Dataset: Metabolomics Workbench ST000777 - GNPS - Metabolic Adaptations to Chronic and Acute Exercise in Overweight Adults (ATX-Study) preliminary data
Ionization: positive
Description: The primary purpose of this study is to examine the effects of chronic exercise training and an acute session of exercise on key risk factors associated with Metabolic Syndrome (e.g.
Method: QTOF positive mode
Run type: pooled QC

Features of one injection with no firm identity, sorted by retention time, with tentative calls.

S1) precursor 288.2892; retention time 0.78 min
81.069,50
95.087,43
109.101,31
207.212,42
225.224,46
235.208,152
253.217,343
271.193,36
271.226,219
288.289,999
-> Best ion formula, uncertain: C17H38NO2+.

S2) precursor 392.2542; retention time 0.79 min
149.017,84
150.034,65
207.115,132 C11H15N2O2+ loss of C10H19NO2
271.939,170
307.220,77
308.198,459 C16H26N3O3+ loss of C5H8O
320.900,28
357.267,20
374.248,307
392.256,999 C21H34N3O4+ precursor
-> Ion C21H34N3O4+, likely [M+H]+ of C21H33N3O4; structure open. This scan alone may not settle the call.

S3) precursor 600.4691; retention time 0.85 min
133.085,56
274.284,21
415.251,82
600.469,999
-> Best ion formula, uncertain: C30H66NO10+. This scan alone may not settle the call.

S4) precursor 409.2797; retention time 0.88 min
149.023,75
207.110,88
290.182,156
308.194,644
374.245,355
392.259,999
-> Best ion formula, uncertain: C21H37N4O4+. Another ion of the same compound would help confirm this.

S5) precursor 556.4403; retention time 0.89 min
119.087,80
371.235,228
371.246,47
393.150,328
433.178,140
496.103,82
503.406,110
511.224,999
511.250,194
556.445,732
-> Best ion formula, uncertain: C28H62NO9+. This scan alone may not settle the call.

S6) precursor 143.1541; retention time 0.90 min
59.062,105
82.998,10
83.047,10
84.081,82 C5H10N+ loss of C3H9N
101.107,151 C5H13N2+ loss of C3H6
125.104,18
143.154,999 C8H19N2+ precursor
-> Ion C8H19N2+, likely [M+H]+ of C8H18N2; structure open.
Chance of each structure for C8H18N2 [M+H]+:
  N,N'-di(propan-2-yl)ethene-1,2-diamine, CC(C)NC=CNC(C)C (0.06)
  N,N'-di(propan-2-yl)ethanimidamide, CC(=NC(C)C)NC(C)C (0.06)
  other (0.88)

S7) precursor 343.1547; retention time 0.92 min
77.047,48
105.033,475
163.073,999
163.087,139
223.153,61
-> Tentatively Di(propylene glycol) dibenzoate, CC(COCC(C)OC(=O)c1ccccc1)OC(=O)c1ccccc1 (C20H22O5, [M+H]+). Some main peaks are unassigned, so the spectrum may be mixed.

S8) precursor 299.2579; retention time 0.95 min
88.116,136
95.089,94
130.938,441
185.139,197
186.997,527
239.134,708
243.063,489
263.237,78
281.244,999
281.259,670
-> Ion C18H35O3+, likely [M+H]+ of C18H34O3; structure open.

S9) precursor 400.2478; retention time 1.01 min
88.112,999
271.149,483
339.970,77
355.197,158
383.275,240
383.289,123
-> Low-mass fragments fit 88.112 C5H14N+. Ranked ion formulas (unconfirmed): C24H34NO4+ (50% of fragment height).

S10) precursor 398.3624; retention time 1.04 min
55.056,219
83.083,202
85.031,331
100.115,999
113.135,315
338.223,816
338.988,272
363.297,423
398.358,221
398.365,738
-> The ion is C24H48NO3+.

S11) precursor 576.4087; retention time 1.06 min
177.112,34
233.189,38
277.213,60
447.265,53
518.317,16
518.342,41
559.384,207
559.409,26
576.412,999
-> Mass differences fit NH3 to 559.384. Ranked ion formulas (unconfirmed): C28H59NNaO9+ (81% of fragment height).

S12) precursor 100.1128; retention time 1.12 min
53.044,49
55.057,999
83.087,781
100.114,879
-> The ion is C6H14N+.

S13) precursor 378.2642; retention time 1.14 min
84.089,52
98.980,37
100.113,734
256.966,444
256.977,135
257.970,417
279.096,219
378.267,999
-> Ion C22H36NO4+, likely [M+H]+ of C22H35NO4; structure open.

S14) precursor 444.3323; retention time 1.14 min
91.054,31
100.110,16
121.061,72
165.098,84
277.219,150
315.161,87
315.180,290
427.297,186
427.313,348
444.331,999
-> The ion is C24H46NO6+. This scan alone may not settle the call.

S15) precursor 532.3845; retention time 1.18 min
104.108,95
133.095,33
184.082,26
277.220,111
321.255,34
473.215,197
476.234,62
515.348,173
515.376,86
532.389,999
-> Best ion formula, uncertain: C28H54NO8+. This scan alone may not settle the call.

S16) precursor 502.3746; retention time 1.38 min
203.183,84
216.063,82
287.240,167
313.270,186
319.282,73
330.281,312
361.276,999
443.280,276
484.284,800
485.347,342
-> Best ion formula, uncertain: C27H52NO7+. This scan alone may not settle the call.

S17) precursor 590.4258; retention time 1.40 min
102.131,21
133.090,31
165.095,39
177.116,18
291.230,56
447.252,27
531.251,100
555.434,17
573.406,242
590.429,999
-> Best ion formula, uncertain: C31H60NO9+. This scan alone may not settle the call.

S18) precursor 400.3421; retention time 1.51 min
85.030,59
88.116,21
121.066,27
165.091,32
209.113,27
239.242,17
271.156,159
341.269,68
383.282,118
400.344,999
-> Best ion formula, uncertain: C23H46NO4+. This spectrum alone may not be enough to confirm it.

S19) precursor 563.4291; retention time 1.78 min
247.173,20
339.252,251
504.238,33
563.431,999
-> Best ion formula, uncertain: C32H60NaO6+. Another ion of the same compound would help confirm this.

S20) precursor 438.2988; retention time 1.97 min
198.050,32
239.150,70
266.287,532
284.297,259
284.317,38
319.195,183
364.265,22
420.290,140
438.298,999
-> Best ion formula, uncertain: C21H45NO6P+. This scan alone may not settle the call.

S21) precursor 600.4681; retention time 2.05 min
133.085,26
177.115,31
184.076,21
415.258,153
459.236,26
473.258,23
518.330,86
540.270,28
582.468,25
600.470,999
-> The ion is C30H66NO10+.

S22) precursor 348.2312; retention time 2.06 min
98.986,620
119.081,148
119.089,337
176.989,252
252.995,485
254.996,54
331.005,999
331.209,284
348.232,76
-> The ion is C24H30NO+. This scan alone may not settle the call. Some main peaks are unassigned, so the spectrum may be mixed.

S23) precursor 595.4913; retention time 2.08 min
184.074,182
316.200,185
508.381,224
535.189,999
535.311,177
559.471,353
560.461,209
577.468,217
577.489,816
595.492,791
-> Best ion formula, uncertain: C36H67O6+. This scan alone may not settle the call.

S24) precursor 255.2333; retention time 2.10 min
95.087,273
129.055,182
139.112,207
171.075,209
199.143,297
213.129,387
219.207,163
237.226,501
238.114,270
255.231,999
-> Unknown.

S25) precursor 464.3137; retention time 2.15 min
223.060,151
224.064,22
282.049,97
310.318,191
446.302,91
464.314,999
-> Best ion formula, uncertain: C23H47NO6P+.

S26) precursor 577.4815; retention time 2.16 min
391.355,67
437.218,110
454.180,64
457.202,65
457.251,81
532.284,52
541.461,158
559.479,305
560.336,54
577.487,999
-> Best ion formula, uncertain: C36H65O5+.

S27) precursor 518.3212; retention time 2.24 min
239.151,42
459.234,97
459.251,285 C21H41NaO7P+ loss of C3H9N
518.326,999 C24H50NNaO7P+ precursor
-> A weak lead: LPC 16:0 or its isomer PC O-16:0, C24H50NO7P, [M+Na]+.

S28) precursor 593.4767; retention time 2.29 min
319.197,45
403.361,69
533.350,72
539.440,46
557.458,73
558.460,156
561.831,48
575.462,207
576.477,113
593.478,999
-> Best ion formula, uncertain: C36H65O6+.

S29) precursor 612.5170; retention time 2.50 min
279.233,405 C18H31O2+
297.245,161 C18H33O3+
315.255,171 C18H35O4+
405.374,157 C27H49O2+
435.347,161
525.378,183
559.477,366 C36H63O4+ loss of 2 H2O + NH3
577.487,999 C36H65O5+ loss of H2O + NH3
595.499,755
612.523,408 C36H70NO6+ precursor
-> Ion C36H70NO6+, likely [M+NH4]+ of C36H66O6; structure open.

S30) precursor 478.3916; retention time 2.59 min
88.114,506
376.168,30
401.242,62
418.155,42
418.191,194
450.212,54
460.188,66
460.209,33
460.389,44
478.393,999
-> Best ion formula, uncertain: C29H52NO4+. This scan alone may not settle the call.
